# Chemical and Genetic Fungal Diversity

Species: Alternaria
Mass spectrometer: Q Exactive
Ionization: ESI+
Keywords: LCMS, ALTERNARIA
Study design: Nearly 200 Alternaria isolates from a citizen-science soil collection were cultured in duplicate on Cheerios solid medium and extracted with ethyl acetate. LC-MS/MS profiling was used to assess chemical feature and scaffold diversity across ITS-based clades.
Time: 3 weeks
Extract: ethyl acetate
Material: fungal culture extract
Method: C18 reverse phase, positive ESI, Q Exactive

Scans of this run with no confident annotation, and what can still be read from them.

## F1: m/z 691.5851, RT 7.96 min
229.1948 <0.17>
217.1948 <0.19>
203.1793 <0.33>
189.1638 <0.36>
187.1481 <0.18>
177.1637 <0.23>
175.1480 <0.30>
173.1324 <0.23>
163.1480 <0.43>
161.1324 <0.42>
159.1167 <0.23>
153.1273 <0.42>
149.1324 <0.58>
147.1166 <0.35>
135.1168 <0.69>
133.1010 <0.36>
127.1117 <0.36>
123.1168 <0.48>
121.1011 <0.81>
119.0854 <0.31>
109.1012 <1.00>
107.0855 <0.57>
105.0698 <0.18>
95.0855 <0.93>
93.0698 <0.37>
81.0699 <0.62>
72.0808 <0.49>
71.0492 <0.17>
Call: By mass alone: 149.1324 C11H17+, 135.1168 C10H15+, 123.1168 C9H15+, 109.1012 C8H13+, 107.0855 C8H11+, 95.0855 C7H11+, 81.0699 C6H9+, 72.0808 C4H10N+.

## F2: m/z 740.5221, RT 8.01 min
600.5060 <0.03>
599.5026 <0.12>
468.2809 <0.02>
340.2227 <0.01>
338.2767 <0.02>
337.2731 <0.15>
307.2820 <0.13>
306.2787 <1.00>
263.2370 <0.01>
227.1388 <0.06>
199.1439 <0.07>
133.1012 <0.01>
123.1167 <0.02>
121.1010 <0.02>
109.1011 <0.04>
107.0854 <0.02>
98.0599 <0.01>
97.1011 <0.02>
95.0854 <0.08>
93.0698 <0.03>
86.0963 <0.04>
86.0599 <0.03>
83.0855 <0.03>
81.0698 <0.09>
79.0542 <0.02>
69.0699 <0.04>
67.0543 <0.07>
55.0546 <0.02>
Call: Likely formula C41H74NO8P ([M+H]+, ion C41H75NO8P+). Likely class: Glycerophospholipids. Estimated probability 0.97.
Ranked candidates for C41H74NO8P [M+H]+: LNAPE 18:2/N-18:2, CCCCCC=CCC=CCCCCCCCC(=O)NCCOP(=O)(O)OCC(O)COC(=O)CCCCCCCC=CCC=CCCCCC 0.30; none of these 0.70

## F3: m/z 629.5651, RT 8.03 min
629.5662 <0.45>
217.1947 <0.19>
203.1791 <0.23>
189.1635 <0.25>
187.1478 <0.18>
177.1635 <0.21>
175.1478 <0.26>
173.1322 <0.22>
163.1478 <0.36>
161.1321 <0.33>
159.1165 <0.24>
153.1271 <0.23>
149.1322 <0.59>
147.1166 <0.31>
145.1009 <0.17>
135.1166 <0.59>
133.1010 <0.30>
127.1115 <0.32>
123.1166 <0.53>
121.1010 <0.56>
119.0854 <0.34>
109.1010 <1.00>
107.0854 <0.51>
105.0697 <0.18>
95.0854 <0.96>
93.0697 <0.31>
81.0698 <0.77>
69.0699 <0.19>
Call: Formula candidates: C45H73O+, score 0.89. If right, neutral C45H72O, [M+H]+. By mass alone: 163.1478 C12H19+, 149.1322 C11H17+, 135.1166 C10H15+, 123.1166 C9H15+, 109.1010 C8H13+, 107.0854 C8H11+, 95.0854 C7H11+, 81.0698 C6H9+.

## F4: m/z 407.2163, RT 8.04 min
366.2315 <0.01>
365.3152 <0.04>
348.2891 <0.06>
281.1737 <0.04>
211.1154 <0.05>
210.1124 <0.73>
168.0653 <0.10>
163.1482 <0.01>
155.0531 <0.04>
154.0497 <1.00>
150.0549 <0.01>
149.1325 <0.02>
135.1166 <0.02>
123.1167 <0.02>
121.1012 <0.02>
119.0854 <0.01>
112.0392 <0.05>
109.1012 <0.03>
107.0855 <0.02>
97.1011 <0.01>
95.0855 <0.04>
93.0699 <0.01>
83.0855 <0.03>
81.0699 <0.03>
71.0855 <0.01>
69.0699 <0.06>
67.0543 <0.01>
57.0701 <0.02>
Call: By mass alone: 168.0653 C8H10NO3+, 154.0497 C7H8NO3+, 69.0699 C5H9+.

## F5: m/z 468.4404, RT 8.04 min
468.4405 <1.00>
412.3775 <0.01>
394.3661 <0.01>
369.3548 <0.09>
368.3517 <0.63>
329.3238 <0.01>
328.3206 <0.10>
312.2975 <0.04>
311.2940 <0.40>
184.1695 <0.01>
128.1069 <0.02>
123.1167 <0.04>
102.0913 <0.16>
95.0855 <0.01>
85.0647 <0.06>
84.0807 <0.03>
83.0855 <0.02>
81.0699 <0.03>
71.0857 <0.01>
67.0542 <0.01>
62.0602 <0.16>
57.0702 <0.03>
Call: [M+H]+ of C29H57NO3; probably CCCCCCCCCCCCCCCCCC(=O)OCCN1C(C)(C)CC(O)CC1(C)C or a near isomer. Likely class: Fatty Acyls. Estimated probability 0.71.
Ranked candidates for C29H57NO3 [M+H]+: CCCCCCCCCCCCCCCCCC(=O)OCCN1C(C)(C)CC(O)CC1(C)C 0.71; none of these 0.29

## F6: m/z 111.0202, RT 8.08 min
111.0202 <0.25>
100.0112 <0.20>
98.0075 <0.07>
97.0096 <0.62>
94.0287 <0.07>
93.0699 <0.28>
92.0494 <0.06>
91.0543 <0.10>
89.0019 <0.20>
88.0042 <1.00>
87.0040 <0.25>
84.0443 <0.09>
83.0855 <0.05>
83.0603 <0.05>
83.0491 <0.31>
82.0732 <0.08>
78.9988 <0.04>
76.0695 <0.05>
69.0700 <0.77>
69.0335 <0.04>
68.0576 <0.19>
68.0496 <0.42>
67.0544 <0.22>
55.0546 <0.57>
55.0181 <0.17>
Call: By mass alone: 55.0181 C3H3O+.

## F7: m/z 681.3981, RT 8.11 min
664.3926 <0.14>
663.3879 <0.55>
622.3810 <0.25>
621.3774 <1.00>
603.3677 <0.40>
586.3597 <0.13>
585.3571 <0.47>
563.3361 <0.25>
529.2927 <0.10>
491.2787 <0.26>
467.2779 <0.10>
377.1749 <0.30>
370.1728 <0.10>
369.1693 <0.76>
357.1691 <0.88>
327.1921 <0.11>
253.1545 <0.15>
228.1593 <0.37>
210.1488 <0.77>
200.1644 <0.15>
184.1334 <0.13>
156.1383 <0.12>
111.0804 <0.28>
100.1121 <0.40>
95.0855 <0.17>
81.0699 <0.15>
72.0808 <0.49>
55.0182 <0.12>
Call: Formula candidates: C32H61N2O11S+, score 0.68. Precursor loses H2O to 663.3879, C2H4O2 to 621.3774. By mass alone: 156.1383 C9H18NO+, 111.0804 C7H11O+, 100.1121 C6H14N+, 95.0855 C7H11+, 81.0699 C6H9+, 72.0808 C4H10N+, 55.0182 C3H3O+.

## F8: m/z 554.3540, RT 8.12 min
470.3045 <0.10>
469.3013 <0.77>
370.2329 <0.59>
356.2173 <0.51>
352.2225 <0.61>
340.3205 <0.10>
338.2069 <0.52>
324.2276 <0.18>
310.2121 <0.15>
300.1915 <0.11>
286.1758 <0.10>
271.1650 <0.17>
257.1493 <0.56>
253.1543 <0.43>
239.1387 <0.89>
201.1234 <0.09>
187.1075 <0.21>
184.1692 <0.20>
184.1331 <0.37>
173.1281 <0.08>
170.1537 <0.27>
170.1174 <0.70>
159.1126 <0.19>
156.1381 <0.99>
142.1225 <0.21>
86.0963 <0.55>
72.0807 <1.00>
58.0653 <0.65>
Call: Formula candidates: C27H48N5O7+, score 0.33. By mass alone: 170.1537 C10H20NO+, 170.1174 C9H16NO2+, 159.1126 C7H15N2O2+, 156.1381 C9H18NO+, 142.1225 C8H16NO+, 86.0963 C5H12N+, 72.0807 C4H10N+, 58.0653 C3H8N+. Possible markers: 86.0963 (leucine or isoleucine immonium).

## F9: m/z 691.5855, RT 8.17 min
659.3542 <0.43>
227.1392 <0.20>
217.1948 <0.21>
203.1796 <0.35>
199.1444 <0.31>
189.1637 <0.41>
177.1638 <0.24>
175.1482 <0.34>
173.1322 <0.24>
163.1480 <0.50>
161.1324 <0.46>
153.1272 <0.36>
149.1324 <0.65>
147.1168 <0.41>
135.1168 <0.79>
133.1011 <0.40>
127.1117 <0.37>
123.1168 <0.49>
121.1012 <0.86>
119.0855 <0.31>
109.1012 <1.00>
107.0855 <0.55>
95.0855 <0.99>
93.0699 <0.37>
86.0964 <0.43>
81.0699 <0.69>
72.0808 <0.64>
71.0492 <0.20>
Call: By mass alone: 163.1480 C12H19+, 149.1324 C11H17+, 135.1168 C10H15+, 109.1012 C8H13+, 107.0855 C8H11+, 95.0855 C7H11+, 81.0699 C6H9+, 72.0808 C4H10N+.

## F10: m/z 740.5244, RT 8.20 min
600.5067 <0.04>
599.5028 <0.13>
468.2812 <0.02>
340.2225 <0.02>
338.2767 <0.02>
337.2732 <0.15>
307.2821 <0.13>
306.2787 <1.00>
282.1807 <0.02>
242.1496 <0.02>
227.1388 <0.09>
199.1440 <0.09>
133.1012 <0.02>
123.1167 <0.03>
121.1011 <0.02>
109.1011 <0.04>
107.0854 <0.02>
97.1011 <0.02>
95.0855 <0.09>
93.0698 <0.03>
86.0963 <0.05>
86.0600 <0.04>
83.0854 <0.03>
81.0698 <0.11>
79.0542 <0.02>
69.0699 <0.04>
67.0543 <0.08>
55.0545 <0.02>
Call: Likely formula C41H74NO8P ([M+H]+, ion C41H75NO8P+). Likely class: Glycerophospholipids. Estimated probability 0.97.
Ranked candidates for C41H74NO8P [M+H]+: LNAPE 18:2/N-18:2, CCCCCC=CCC=CCCCCCCCC(=O)NCCOP(=O)(O)OCC(O)COC(=O)CCCCCCCC=CCC=CCCCCC 0.30; none of these 0.70

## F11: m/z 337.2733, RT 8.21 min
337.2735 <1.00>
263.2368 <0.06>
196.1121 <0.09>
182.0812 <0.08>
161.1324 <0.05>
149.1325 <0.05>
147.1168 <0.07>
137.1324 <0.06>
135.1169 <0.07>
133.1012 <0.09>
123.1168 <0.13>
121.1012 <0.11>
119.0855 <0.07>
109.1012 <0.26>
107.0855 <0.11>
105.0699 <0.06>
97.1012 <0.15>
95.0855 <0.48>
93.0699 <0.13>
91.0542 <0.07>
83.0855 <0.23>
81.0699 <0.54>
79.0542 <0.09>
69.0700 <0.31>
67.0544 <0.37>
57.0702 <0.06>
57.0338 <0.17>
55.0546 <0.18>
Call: Likely the lipid MG 18:2 (C21H38O4, [M+H-H2O]+). Estimated probability 0.70.

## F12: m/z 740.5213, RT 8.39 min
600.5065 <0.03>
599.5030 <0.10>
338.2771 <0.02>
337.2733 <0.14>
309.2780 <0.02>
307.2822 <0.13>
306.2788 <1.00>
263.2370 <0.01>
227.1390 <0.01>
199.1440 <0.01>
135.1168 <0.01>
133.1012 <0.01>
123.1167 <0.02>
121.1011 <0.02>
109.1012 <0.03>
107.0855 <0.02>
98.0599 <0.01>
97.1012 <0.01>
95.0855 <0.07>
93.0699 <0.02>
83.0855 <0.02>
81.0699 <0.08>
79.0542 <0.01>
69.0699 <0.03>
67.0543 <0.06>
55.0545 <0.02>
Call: Likely formula C41H74NO8P ([M+H]+, ion C41H75NO8P+). Likely class: Glycerophospholipids. Estimated probability 0.98.
Ranked candidates for C41H74NO8P [M+H]+: LNAPE 18:2/N-18:2, CCCCCC=CCC=CCCCCCCCC(=O)NCCOP(=O)(O)OCC(O)COC(=O)CCCCCCCC=CCC=CCCCCC 0.30; none of these 0.70

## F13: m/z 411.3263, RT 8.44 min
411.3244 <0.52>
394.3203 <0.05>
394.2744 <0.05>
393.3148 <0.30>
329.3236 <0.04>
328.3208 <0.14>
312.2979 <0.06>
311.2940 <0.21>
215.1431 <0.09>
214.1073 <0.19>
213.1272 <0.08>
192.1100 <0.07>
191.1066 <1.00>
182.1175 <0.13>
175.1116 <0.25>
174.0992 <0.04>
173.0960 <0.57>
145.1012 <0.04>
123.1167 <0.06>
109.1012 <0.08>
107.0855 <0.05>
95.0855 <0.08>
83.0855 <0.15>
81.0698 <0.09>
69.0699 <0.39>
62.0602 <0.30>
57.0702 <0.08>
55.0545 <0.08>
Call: Likely formula C28H42O2 ([M+H]+, ion C28H43O2+). Estimated probability 0.85.
Ranked candidates: CC(C)C(C)C=CC(C)C1CCC2C3=C(CCC21C)C1(C)CCC(O)CC1=CC3=O as [M+H]+ 0.44; Ergosterol peroxide, CC(C)C(C)C=CC(C)C1CCC2C1(C)CCC1C23C=CC2(CC(O)CCC12C)OO3 as [M+H-H2O]+ 0.04; none of these 0.52

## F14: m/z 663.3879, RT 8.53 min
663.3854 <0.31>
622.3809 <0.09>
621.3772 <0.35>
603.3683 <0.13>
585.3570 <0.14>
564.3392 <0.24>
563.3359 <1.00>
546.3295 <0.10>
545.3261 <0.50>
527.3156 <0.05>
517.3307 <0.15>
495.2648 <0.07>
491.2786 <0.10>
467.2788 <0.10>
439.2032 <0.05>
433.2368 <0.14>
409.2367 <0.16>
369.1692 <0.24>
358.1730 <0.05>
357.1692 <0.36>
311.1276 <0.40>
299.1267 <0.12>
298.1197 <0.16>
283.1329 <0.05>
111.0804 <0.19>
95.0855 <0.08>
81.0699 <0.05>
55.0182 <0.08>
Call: Formula candidates: C40H55O8+, score 0.85. If right, neutral C40H54O8, [M+H]+. Precursor loses C2H2O to 621.3772, C2H4O2 to 603.3683, C6H10O4 to 517.3307. By mass alone: 111.0804 C7H11O+, 95.0855 C7H11+, 81.0699 C6H9+, 55.0182 C3H3O+.

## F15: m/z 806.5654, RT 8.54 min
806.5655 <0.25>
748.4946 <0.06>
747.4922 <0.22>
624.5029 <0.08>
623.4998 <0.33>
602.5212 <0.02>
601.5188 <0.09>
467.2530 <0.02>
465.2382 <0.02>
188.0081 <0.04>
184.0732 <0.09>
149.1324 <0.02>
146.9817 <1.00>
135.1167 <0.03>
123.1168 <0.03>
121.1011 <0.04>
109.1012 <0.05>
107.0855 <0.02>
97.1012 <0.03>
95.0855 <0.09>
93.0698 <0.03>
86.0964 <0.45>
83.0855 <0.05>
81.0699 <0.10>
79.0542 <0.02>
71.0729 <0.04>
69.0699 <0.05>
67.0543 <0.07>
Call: Likely formula C44H82NO8P ([M+Na]+, ion C44H82NNaO8P+). Estimated probability 0.84.

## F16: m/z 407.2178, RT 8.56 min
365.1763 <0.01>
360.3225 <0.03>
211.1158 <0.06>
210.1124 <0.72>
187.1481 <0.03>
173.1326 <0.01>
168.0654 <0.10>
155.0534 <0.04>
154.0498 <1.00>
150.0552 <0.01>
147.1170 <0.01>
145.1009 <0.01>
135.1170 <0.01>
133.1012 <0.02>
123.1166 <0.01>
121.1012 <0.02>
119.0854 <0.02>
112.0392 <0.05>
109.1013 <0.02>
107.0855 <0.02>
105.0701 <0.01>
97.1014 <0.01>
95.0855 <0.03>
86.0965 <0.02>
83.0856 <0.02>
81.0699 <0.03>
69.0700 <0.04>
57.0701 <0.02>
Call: Formula candidates: C21H31N2O6+, score 0.37. By mass alone: 168.0654 C8H10NO3+, 154.0498 C7H8NO3+, 112.0392 C5H6NO2+.

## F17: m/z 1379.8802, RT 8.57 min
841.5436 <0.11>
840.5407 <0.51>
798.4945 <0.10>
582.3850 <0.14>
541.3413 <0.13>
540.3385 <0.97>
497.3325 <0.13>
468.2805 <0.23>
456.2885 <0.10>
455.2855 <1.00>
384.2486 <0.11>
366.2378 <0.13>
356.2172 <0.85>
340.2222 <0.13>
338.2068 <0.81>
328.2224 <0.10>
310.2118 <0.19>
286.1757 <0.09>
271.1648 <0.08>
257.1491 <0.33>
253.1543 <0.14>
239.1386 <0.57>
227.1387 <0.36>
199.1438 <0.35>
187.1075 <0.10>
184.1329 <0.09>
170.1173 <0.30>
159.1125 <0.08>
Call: By mass alone: 170.1173 C9H16NO2+, 159.1125 C7H15N2O2+.

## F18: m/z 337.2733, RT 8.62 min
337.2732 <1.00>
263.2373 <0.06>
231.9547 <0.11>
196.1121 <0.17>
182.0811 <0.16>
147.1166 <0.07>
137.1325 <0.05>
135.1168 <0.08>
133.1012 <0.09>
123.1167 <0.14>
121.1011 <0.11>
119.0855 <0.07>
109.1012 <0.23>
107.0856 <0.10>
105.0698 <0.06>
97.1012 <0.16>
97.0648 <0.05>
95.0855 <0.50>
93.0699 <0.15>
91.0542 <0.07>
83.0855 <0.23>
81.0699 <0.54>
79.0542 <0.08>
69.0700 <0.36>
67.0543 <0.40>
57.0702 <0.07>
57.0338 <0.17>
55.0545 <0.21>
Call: Tentatively the lipid MG 18:2 (C21H38O4, [M+H-H2O]+). Estimated probability 0.70.

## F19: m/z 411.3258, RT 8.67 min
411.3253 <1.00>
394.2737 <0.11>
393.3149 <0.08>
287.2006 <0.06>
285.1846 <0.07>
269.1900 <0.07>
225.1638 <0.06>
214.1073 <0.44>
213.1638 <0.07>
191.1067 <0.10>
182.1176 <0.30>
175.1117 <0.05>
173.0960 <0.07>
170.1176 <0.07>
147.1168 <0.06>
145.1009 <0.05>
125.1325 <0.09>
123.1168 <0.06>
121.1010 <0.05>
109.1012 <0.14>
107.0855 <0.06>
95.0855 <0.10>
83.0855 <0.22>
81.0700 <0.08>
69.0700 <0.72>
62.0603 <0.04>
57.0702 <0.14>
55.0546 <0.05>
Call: Likely formula C28H42O2 ([M+H]+, ion C28H43O2+). This scan alone may not settle the call. Estimated probability 0.80.
Ranked candidates: CC(C)C(C)C=CC(C)C1CCC2C3=C(CCC21C)C1(C)CCC(O)CC1=CC3=O as [M+H]+ 0.29; Ergosterol peroxide, CC(C)C(C)C=CC(C)C1CCC2C1(C)CCC1C23C=CC2(CC(O)CCC12C)OO3 as [M+H-H2O]+ 0.04; none of these 0.67
